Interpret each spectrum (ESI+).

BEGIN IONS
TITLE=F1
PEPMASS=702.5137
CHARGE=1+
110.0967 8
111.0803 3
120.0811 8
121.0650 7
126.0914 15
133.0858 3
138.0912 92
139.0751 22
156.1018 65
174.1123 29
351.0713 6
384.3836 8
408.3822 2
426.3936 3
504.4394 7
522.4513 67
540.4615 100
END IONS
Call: Low-mass fragments fit 156.1018 C8H14NO2+, 138.0912 C8H12NO+, 126.0914 C7H12NO+, 121.0650 C8H9O+, 120.0811 C8H10N+, 110.0967 C7H12N+. Observed at 7.2 min.

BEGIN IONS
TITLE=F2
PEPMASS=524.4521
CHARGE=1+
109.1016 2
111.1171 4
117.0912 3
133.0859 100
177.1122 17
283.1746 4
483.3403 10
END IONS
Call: Low-mass fragments fit 133.0859 C6H13O3+. Often a marker: 133.0859 (polyethylene glycol unit); isomers are possible. Observed at 7.2 min.

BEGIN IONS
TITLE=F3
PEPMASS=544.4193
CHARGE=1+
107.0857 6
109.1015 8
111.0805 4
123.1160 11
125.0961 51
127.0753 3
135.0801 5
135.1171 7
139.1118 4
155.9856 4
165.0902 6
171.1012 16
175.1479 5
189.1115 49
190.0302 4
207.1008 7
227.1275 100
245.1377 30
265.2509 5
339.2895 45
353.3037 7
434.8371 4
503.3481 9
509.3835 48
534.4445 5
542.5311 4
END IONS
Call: Low-mass fragments fit 135.1171 C10H15+, 125.0961 C8H13O+, 123.1160 C9H15+, 109.1015 C8H13+, 107.0857 C8H11+. Observed at 7.2 min.

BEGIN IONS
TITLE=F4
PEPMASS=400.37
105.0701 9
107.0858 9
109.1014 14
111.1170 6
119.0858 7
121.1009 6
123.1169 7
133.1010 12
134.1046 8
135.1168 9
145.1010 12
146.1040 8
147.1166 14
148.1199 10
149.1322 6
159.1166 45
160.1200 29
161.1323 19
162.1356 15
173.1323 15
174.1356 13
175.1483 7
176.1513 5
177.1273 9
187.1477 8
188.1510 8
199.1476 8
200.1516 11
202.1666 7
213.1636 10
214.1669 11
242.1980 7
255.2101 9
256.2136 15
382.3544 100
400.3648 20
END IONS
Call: Low-mass fragments fit 173.1323 C13H17+, 161.1323 C12H17+, 159.1166 C12H15+, 149.1322 C11H17+, 147.1166 C11H15+, 145.1010 C11H13+, 135.1168 C10H15+, 133.1010 C10H13+, 123.1169 C9H15+, 121.1009 C9H13+, 119.0858 C9H11+, 111.1170 C8H15+, 109.1014 C8H13+, 107.0858 C8H11+, 105.0701 C8H9+. Observed at 7.4 min.

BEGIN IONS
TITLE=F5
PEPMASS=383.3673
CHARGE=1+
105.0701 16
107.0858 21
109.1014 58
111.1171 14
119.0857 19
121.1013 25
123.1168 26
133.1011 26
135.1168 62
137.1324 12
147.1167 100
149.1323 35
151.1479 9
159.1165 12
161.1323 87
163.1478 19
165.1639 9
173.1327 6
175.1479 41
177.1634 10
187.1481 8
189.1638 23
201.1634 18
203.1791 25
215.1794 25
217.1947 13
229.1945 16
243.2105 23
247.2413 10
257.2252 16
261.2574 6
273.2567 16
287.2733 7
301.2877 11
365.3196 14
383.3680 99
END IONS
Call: Low-mass fragments fit 173.1327 C13H17+, 165.1639 C12H21+, 163.1478 C12H19+, 161.1323 C12H17+, 159.1165 C12H15+, 151.1479 C11H19+, 149.1323 C11H17+, 147.1167 C11H15+, 137.1324 C10H17+, 135.1168 C10H15+, 133.1011 C10H13+, 123.1168 C9H15+, 121.1013 C9H13+, 119.0857 C9H11+, 111.1171 C8H15+, 109.1014 C8H13+, 107.0858 C8H11+, 105.0701 C8H9+. Observed at 7.3 min.

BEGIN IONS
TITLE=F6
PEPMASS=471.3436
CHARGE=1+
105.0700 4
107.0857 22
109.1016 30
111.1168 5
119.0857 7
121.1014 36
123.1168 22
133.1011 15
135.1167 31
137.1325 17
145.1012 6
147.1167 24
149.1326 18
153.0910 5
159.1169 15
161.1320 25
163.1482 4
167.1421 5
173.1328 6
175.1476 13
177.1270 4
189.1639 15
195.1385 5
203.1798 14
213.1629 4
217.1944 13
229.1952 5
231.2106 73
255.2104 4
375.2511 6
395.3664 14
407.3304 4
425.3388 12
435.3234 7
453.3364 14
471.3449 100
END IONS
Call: Low-mass fragments fit 173.1328 C13H17+, 163.1482 C12H19+, 161.1320 C12H17+, 159.1169 C12H15+, 149.1326 C11H17+, 147.1167 C11H15+, 145.1012 C11H13+, 137.1325 C10H17+, 135.1167 C10H15+, 133.1011 C10H13+, 123.1168 C9H15+, 121.1014 C9H13+, 119.0857 C9H11+, 111.1168 C8H15+, 109.1016 C8H13+, 107.0857 C8H11+, 105.0700 C8H9+. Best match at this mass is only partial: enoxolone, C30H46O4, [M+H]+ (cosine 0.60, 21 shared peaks). Observed at 7.2 min.

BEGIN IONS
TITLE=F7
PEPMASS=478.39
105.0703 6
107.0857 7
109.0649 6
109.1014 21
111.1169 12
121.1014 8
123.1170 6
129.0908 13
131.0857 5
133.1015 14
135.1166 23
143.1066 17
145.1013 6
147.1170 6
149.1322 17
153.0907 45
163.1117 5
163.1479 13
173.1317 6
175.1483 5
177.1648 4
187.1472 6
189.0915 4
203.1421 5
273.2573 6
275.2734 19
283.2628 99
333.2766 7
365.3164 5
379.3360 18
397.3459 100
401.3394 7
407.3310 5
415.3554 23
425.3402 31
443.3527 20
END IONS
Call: Low-mass fragments fit 173.1317 C13H17+, 163.1479 C12H19+, 149.1322 C11H17+, 147.1170 C11H15+, 145.1013 C11H13+, 143.1066 C8H15O2+, 135.1166 C10H15+, 133.1015 C10H13+, 131.0857 C10H11+, 129.0908 C7H13O2+, 123.1170 C9H15+, 121.1014 C9H13+, 111.1169 C8H15+, 109.1014 C8H13+, 109.0649 C7H9O+, 107.0857 C8H11+, 105.0703 C8H9+. Observed at 7.3 min.

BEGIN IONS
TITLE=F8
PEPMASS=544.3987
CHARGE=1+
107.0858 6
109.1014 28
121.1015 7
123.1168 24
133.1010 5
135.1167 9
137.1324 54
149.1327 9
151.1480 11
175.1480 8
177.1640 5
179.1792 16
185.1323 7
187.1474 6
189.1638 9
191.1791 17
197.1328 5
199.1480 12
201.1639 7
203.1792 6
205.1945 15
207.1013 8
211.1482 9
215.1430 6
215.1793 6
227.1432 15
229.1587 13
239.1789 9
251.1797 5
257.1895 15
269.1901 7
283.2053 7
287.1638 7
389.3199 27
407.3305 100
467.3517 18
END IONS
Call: Low-mass fragments fit 151.1480 C11H19+, 149.1327 C11H17+, 137.1324 C10H17+, 135.1167 C10H15+, 133.1010 C10H13+, 123.1168 C9H15+, 121.1015 C9H13+, 109.1014 C8H13+, 107.0858 C8H11+. Observed at 7.4 min.

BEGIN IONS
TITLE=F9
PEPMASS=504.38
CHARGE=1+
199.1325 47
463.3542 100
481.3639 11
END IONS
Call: No confident match or formula. Observed at 7.3 min.

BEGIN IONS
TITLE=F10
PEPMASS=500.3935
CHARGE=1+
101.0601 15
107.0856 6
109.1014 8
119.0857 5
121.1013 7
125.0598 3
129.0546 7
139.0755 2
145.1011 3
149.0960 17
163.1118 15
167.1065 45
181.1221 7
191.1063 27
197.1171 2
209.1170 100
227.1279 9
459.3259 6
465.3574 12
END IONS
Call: Low-mass fragments fit 163.1118 C11H15O+, 149.0960 C10H13O+, 129.0546 C6H9O3+, 121.1013 C9H13+, 119.0857 C9H11+, 109.1014 C8H13+, 107.0856 C8H11+, 101.0601 C5H9O2+. Observed at 7.4 min.

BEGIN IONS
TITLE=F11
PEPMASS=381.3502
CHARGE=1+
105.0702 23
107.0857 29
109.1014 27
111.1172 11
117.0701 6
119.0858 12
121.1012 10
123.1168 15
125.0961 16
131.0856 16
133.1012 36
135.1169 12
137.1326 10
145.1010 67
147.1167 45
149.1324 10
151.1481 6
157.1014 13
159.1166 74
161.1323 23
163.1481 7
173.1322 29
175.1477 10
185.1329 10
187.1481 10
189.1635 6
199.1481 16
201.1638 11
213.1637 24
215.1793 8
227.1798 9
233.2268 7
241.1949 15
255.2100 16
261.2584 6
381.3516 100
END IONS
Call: Low-mass fragments fit 173.1322 C13H17+, 163.1481 C12H19+, 161.1323 C12H17+, 159.1166 C12H15+, 157.1014 C12H13+, 151.1481 C11H19+, 149.1324 C11H17+, 147.1167 C11H15+, 145.1010 C11H13+, 137.1326 C10H17+, 135.1169 C10H15+, 133.1012 C10H13+, 131.0856 C10H11+, 125.0961 C8H13O+, 123.1168 C9H15+, 121.1012 C9H13+, 119.0858 C9H11+, 117.0701 C9H9+, 111.1172 C8H15+, 109.1014 C8H13+, 107.0857 C8H11+, 105.0702 C8H9+. Observed at 7.4 min.

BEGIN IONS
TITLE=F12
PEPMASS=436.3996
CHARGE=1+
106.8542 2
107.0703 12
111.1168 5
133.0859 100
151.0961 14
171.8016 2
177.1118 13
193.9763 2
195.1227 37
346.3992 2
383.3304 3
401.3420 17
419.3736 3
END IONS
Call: Low-mass fragments fit 133.0859 C6H13O3+, 107.0703 C4H11O3+. Often a marker: 133.0859 (polyethylene glycol unit); isomers are possible. Observed at 7.2 min.

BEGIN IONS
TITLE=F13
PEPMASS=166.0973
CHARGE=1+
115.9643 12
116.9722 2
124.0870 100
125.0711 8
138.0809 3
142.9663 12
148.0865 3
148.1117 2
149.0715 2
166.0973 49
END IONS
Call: Low-mass fragments fit 125.0711 C6H9N2O+. Observed at 7.3 min.

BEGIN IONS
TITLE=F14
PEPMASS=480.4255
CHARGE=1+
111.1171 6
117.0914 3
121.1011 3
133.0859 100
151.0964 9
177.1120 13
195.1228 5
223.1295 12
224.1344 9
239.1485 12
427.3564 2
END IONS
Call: Low-mass fragments fit 133.0859 C6H13O3+, 111.1171 C8H15+. Often a marker: 133.0859 (polyethylene glycol unit); isomers are possible. Observed at 7.2 min.

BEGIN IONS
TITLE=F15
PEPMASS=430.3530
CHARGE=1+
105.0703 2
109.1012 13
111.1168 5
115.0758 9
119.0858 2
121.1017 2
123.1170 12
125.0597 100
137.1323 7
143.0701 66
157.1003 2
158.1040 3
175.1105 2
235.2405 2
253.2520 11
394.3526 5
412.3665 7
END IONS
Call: Low-mass fragments fit 143.0701 C7H11O3+, 137.1323 C10H17+, 125.0597 C7H9O2+, 123.1170 C9H15+, 115.0758 C6H11O2+, 111.1168 C8H15+, 109.1012 C8H13+. Observed at 7.3 min.

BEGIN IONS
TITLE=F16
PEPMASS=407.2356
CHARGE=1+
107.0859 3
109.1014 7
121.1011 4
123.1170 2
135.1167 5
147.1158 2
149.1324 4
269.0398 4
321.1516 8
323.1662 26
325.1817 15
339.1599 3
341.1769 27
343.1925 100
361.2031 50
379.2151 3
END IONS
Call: Low-mass fragments fit 135.1167 C10H15+, 109.1014 C8H13+. Observed at 7.2 min.

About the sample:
The study covers: Homo sapiens, Felis catus
MS platform: qExactive
Method: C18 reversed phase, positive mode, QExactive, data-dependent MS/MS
Extract: 70% methanol swab extract
Project: Fermentation Festival Samples GNPS
Accession: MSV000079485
